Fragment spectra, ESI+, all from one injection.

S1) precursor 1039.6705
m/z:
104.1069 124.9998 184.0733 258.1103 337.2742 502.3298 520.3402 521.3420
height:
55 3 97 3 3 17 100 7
Ion formula probably C52H101N2O14P2+. Class: Glycerophospholipids. (p = 0.84). Retention 408 s.
Annotated peaks: 184.0733: C5H15NO4P+ | 104.1069: C5H14NO+

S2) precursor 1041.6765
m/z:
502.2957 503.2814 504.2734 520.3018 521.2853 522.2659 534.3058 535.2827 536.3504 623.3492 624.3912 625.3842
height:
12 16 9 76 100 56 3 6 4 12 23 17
Ion formula probably C52H101N2O14P2+. What was isolated is the M+2 isotope of that ion. Retention 412 s.

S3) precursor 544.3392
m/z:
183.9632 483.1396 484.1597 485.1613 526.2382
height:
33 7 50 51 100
Ion formula C28H51NO7P+; adduct and structure open. This scan alone may not settle the call. Much of the strong signal is not assigned to this ion. Retention 417 s.

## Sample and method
Organism or sample type: Homo sapiens
Acquired on: LTQ Velos ETD
Sample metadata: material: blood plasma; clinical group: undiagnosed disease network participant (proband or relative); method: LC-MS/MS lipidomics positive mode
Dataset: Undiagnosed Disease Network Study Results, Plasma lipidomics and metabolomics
